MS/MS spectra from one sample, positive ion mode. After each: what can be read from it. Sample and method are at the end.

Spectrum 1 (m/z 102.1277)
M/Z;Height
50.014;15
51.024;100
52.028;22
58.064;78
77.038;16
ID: C6H16N+; most likely C6H15N as [M+H]+. No structure assigned. Eluted at 1.7 min.

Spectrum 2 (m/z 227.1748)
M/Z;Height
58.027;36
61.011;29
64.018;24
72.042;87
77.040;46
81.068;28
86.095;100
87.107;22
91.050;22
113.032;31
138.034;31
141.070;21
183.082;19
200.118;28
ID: Ion formula C12H23N2O2+; adduct and structure open. This scan alone may not settle the call. Some main peaks are unassigned, so the spectrum may be mixed. Eluted at 1.7 min.

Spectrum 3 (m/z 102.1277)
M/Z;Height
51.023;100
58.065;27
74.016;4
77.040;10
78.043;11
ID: Best ion formula, uncertain: C6H16N+. This scan alone may not settle the call. Eluted at 1.7 min.

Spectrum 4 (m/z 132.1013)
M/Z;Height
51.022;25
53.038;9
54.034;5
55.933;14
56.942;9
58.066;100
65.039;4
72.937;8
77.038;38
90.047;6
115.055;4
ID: Ion formula C6H14NO2+; adduct and structure open. This scan alone may not settle the call. Confidence 0.98. Eluted at 1.7 min.
Peaks: 65.039: C5H5+ (CH9NO2 lost) | 58.066: C3H8N+ (C3H6O2 lost) | 54.034: C3H4N+ (C3H10O2 lost) | 53.038: C4H5+ (C2H9NO2 lost) | 51.022: C4H3+ (C2H11NO2 lost)

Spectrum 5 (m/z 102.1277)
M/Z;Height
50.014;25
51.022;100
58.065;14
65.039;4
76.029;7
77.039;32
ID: C6H16N+; most likely C6H15N as [M+H]+. No structure assigned. Eluted at 1.7 min.

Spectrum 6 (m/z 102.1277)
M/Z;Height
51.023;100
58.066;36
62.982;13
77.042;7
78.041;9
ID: C6H16N+; most likely C6H15N as [M+H]+. No structure assigned. Eluted at 1.7 min.

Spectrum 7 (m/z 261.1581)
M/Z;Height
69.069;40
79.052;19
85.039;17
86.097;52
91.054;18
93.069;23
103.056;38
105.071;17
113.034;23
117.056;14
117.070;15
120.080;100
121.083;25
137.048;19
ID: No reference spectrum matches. Formula candidates: C15H21N2O2+ (score 0.53, explains 69%). If C15H21N2O2+: assigned ions: 120.080 C8H10N+, 117.070 C9H9+, 113.034 C4H5N2O2+, 105.071 C8H9+, 93.069 C7H9+, 91.054 C7H7+, 86.097 C5H12N+, 85.039 C3H5N2O+, 69.069 C5H9+. Eluted at 1.7 min.

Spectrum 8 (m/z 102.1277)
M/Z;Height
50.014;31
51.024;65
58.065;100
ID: Likely Triethylamine, CCN(CC)CC (C6H15N, [M+H]+). Confidence 0.76. Eluted at 1.7 min.
Peaks: 58.065: C3H8N+ (C3H8 lost)
Possible structures for C6H15N [M+H]+ (probability): 0.76 Triethylamine, CCN(CC)CC | 0.24 none of these

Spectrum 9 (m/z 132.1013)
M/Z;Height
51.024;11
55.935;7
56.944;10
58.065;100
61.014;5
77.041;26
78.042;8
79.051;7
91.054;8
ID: Ion formula C6H14NO2+; adduct and structure open. This scan alone may not settle the call. Confidence 0.98. Eluted at 1.7 min.
Peaks: 58.065: C3H8N+ (C3H6O2 lost) | 51.024: C4H3+ (C2H11NO2 lost)

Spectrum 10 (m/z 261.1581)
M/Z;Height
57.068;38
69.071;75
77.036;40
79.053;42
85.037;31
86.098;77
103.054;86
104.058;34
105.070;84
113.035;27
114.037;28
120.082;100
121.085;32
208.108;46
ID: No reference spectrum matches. Formula candidates: C15H21N2O2+ (score 0.47, explains 51%). Fragments with one fitting formula: 105.070 C8H9+, 103.054 C8H7+, 69.071 C5H9+, 57.068 C4H9+. Eluted at 1.7 min.

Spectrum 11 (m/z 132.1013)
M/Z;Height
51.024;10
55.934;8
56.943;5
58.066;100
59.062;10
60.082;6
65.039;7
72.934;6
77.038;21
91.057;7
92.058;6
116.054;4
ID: Ion formula C6H14NO2+; adduct and structure open. This scan alone may not settle the call. Confidence 0.98. Eluted at 1.8 min.
Peaks: 65.039: C5H5+ (CH9NO2 lost) | 60.082: C3H10N+ (C3H4O2 lost) | 58.066: C3H8N+ (C3H6O2 lost) | 51.024: C4H3+ (C2H11NO2 lost)

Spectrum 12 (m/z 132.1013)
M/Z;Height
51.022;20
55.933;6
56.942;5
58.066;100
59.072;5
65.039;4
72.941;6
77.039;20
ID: Ion formula C6H14NO2+; adduct and structure open. This scan alone may not settle the call. Confidence 0.98. Eluted at 1.8 min.
Peaks: 65.039: C5H5+ (CH9NO2 lost) | 58.066: C3H8N+ (C3H6O2 lost) | 51.022: C4H3+ (C2H11NO2 lost)
Possible structures (probability): 0.26 Alanine betaine, CC(C(=O)[O-])[N+](C)(C)C as [M+H]+ | 0.05 (2-methoxy-2-oxoethyl)-trimethylazanium, COC(=O)C[N+](C)(C)C as [M]+ | 0.04 Beta-alanine betaine, C[N+](C)(C)CCC(=O)[O-] as [M+H]+ | 0.03 (3-hydroxy-2-oxopropyl)-trimethylazanium, C[N+](C)(C)CC(=O)CO as [M]+ | 0.62 none of these

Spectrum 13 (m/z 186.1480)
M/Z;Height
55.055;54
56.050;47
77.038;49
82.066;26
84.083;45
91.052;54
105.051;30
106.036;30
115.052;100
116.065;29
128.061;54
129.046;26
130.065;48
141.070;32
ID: C10H20NO2+; most likely C10H19NO2 as [M+H]+. No structure assigned. Some main peaks are unassigned, so the spectrum may be mixed. Eluted at 1.8 min.

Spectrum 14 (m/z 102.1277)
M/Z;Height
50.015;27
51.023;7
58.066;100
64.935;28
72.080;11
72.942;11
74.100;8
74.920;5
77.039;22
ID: Likely Triethylamine, CCN(CC)CC (C6H15N, [M+H]+). Class: Organonitrogen compounds. Confidence 0.71. Eluted at 1.9 min.
Peaks: 72.080: C4H10N+ (C2H6 lost) | 58.066: C3H8N+ (C3H8 lost)
Possible structures for C6H15N [M+H]+ (probability): 0.71 Triethylamine, CCN(CC)CC | 0.29 none of these

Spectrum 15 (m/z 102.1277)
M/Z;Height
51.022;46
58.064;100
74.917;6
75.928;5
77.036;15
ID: C6H16N+; most likely C6H15N as [M+H]+. No structure assigned. Class: Organonitrogen compounds. Confidence 0.87. Eluted at 1.9 min.
Peaks: 58.064: C3H8N+ (C3H8 lost)
Possible structures (probability): 0.41 Triethylamine, CCN(CC)CC as [M+H]+ | 0.06 trimethyl(propyl)azanium, CCC[N+](C)(C)C as [M]+ | 0.05 N,N-dimethylbutylamine, CCCCN(C)C as [M+H]+ | 0.03 hexylamine, CCCCCCN as [M+H]+ | 0.45 none of these

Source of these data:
Organism listed for the study: Marine sponges, algae and tunicates
Study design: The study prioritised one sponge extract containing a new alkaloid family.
Extract: n-BuOH partition of EtOH extract
Method: UPLC-QTOF MS/MS, Agilent 6545
Material: marine sponge n-BuOH extract
Project: Marine Specimens Lab
Accession: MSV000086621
